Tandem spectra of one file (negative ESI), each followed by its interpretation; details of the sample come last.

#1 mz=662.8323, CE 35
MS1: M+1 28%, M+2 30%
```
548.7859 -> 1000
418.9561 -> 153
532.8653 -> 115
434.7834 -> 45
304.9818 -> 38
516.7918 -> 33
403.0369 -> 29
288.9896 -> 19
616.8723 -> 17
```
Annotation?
Reads as inorganic or metal-containing ion. Confidence 0.65. It comes off at 10.2 min.

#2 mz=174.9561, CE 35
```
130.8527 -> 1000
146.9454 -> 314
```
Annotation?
Reads as inorganic or metal-containing ion. A better scan would help confirm this. Confidence 0.78. It comes off at 10.3 min.

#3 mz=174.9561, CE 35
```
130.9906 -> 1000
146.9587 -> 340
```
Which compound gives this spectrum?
Reads as inorganic or metal-containing ion. A better scan would help confirm this. Confidence 0.78. It comes off at 10.3 min.

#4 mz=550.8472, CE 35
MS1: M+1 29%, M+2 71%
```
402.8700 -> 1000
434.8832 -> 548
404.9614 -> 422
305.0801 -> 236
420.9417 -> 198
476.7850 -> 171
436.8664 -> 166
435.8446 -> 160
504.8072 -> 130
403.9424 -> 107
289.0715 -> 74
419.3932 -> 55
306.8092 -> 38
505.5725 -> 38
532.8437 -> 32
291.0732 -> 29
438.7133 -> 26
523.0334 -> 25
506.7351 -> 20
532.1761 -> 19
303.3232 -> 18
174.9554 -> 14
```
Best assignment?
Reads as inorganic or metal-containing ion. Confidence 0.65. It comes off at 10.3 min.

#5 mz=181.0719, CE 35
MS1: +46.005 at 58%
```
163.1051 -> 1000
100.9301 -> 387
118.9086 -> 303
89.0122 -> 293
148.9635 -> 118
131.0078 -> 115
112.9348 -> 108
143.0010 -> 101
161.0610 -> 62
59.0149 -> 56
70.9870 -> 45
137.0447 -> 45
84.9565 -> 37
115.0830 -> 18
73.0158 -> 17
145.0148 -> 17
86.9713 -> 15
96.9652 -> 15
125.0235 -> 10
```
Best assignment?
Ion formula probably C6H13O6-. A better scan would help confirm this. Much of the strong signal is not assigned to this ion. It comes off at 10.3 min.

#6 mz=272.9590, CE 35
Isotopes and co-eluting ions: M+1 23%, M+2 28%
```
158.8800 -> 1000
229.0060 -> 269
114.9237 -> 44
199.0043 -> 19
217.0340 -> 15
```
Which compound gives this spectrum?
Reads as inorganic or metal-containing ion. A better scan would help confirm this. Confidence 0.78. It comes off at 10.4 min.

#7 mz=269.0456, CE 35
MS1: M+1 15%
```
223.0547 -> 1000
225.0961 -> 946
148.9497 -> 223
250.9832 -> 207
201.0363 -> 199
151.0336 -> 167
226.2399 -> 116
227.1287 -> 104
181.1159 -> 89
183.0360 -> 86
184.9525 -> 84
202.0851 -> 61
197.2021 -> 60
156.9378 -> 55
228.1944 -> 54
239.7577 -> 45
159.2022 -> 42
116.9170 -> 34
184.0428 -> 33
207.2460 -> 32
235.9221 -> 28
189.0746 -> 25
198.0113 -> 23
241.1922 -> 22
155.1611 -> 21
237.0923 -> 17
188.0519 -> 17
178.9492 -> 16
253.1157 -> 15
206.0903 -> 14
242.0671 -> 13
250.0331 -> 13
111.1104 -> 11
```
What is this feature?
Ion formula probably C15H9O5-. A better scan would help confirm this. Much of the strong signal is not assigned to this ion. It comes off at 10.5 min.

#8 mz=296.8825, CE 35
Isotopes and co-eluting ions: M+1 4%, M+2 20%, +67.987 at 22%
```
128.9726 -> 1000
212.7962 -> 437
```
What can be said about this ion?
Reads as inorganic or metal-containing ion. A better scan would help confirm this. Confidence 0.78. It comes off at 10.6 min.

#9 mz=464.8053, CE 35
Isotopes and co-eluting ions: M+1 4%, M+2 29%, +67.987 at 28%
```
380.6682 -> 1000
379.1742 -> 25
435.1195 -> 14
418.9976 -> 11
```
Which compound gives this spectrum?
Reads as inorganic or metal-containing ion. Confidence 0.65. It comes off at 10.6 min.

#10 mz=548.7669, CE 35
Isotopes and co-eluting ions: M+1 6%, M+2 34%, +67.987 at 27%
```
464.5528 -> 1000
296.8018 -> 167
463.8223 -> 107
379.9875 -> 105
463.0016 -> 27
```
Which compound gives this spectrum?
Reads as inorganic or metal-containing ion. Confidence 0.65. It comes off at 10.6 min.

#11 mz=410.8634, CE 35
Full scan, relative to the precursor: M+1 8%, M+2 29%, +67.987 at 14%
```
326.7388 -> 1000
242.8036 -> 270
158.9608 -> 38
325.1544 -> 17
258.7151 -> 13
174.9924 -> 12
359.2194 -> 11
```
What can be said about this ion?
Reads as inorganic or metal-containing ion. Confidence 0.65. It comes off at 10.6 min.

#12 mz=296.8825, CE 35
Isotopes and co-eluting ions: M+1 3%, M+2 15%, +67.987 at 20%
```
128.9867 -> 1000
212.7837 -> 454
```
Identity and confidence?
Reads as inorganic or metal-containing ion. A better scan would help confirm this. Confidence 0.78. It comes off at 10.7 min.

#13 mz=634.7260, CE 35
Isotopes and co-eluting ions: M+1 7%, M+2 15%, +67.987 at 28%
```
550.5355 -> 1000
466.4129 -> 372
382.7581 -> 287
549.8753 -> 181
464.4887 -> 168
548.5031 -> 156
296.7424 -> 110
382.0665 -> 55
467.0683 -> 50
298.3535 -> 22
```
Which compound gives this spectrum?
Reads as inorganic or metal-containing ion. Confidence 0.65. It comes off at 10.7 min.

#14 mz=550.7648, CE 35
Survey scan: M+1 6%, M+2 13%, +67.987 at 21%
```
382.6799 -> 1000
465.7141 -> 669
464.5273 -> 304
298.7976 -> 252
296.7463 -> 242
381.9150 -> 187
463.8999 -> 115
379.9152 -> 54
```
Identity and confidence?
Reads as inorganic or metal-containing ion. Confidence 0.65. It comes off at 10.8 min.

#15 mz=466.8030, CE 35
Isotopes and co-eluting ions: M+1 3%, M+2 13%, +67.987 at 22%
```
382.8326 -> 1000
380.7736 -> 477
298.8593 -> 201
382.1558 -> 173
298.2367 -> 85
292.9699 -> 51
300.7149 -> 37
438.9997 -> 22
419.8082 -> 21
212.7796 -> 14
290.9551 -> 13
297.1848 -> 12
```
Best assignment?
Reads as inorganic or metal-containing ion. Confidence 0.65. It comes off at 10.9 min.

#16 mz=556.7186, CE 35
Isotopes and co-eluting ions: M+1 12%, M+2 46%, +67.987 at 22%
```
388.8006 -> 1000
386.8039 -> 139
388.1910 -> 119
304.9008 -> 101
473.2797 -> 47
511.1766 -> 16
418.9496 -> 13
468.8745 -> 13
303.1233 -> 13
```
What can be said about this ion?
Reads as inorganic or metal-containing ion. Confidence 0.65. It comes off at 10.9 min.

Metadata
Listed for the study as a whole: Petroselinum crispum, blank sample
Mass spectrometer: LTQ-FT (Thermo Fisher Scientific)
Run details: tissue: shoot; treatment: greenhouse grown, 34S labeled; cultivar: Paramount; organism: Petroselinum crispum
Data set: LC-MS analysis of parsley
Repository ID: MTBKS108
